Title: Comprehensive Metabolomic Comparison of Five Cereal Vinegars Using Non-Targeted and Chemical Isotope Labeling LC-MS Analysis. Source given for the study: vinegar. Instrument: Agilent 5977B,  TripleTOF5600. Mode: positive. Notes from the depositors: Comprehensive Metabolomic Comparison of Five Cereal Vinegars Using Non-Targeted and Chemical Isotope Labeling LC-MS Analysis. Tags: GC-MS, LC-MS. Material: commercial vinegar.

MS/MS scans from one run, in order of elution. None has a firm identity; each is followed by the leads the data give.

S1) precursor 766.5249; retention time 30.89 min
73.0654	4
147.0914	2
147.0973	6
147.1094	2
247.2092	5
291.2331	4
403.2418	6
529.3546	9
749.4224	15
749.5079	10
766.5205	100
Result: By mass alone: 147.0914 C9H11N2+, 73.0654 C4H9O+. Formula: undetermined. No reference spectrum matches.

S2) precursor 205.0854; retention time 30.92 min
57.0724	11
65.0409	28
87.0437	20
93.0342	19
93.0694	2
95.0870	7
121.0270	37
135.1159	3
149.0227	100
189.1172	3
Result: Tentatively Monobutyl phthalate, CCCCOC(=O)c1ccccc1C(=O)O (C12H14O4, [M+H-H2O]+). Likely class: Benzene and substituted derivatives. Estimated probability 0.68.
Possible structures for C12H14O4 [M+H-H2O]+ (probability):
  0.68 Monobutyl phthalate, CCCCOC(=O)c1ccccc1C(=O)O
  0.32 none of these
Fragment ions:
  149.0227 C8H5O3+ (loss of C4H8)
  93.0342 C6H5O+
  87.0437 C4H7O2+

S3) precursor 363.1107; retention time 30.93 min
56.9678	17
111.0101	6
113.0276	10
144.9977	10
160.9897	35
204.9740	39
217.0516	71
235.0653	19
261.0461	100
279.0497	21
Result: Likely metal adduct ion. Estimated probability 0.54.

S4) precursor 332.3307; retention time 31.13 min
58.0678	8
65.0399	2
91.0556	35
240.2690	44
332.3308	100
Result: [M]+ of C23H42N; a weak lead is Benzyl-dimethyl-tetradecylammonium, CCCCCCCCCCCCCC[N+](C)(C)Cc1ccccc1 or something close to it. The call may need more than this one scan. Estimated probability 0.65.
Possible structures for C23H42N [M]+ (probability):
  0.65 Benzyl-dimethyl-tetradecylammonium, CCCCCCCCCCCCCC[N+](C)(C)Cc1ccccc1
  0.35 none of these
Fragment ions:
  332.3308 C23H42N+ (precursor)
  240.2690 C16H34N+ (loss of C7H8)

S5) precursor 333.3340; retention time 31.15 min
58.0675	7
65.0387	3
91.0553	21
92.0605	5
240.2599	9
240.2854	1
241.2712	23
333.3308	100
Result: Ion formula C23H42N+; adduct and structure open. What was isolated is the M+1 isotope of that ion.

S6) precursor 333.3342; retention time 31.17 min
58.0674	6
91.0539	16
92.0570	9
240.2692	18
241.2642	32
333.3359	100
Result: Ion formula C23H42N+; adduct and structure open. What was isolated is the M+1 isotope of that ion.

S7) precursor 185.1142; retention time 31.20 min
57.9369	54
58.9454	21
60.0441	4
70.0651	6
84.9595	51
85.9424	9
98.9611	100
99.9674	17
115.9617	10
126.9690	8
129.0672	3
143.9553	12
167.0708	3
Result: Likely inorganic or metal-containing ion. Estimated probability 0.80.

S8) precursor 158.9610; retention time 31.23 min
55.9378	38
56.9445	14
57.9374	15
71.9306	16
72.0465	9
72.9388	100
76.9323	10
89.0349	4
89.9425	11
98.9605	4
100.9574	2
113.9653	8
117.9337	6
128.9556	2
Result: Likely inorganic or metal-containing ion. Estimated probability 0.80.

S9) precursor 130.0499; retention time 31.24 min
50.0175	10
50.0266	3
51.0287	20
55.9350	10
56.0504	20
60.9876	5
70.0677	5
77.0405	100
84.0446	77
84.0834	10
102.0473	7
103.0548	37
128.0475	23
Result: Ion formula C5H8NO3+; adduct and structure open.

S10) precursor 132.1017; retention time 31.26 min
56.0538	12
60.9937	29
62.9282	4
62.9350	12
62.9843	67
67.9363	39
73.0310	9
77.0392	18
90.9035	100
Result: Ion formula C6H14NO2+; adduct and structure open. Some main peaks are unassigned, so the spectrum may be mixed.

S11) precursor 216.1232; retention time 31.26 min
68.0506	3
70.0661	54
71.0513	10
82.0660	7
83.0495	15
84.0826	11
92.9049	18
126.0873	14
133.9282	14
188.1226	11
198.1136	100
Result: Neutral losses: H2O to 198.1136, C5H8O4 to 84.0826, C6H10O4 to 70.0661. Formula candidates: C10H18NO4+ 0.93. Top candidate: [M+H]+ of C10H17NO4. Assuming C10H18NO4+: main product ions: 198.1136 C10H16NO3+, 83.0495 C5H7O+, 82.0660 C5H8N+, 70.0661 C4H8N+. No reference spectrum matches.

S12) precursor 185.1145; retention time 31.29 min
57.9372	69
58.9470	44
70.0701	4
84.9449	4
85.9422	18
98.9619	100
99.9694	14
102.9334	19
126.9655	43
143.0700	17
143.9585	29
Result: Likely inorganic or metal-containing ion. Estimated probability 0.80.

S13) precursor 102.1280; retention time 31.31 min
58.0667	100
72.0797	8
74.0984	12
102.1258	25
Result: Ion formula C6H16N+; adduct and structure open. This scan alone may not settle the call. Some main peaks are unassigned, so the spectrum may be mixed.

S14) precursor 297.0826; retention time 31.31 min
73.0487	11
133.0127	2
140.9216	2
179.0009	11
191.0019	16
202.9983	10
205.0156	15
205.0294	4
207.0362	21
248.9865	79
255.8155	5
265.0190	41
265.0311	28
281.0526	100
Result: Likely siloxane background ion. Estimated probability 0.95.

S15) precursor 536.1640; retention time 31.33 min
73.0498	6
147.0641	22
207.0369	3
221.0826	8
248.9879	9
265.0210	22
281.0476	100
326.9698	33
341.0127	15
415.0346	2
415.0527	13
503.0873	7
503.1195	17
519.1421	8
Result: Likely siloxane background ion. Estimated probability 0.95.

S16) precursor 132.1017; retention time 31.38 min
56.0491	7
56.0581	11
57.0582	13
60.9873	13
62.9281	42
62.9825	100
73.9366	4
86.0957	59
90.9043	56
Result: Ion formula C6H14NO2+; adduct and structure open. This scan alone may not settle the call. Some main peaks are unassigned, so the spectrum may be mixed.
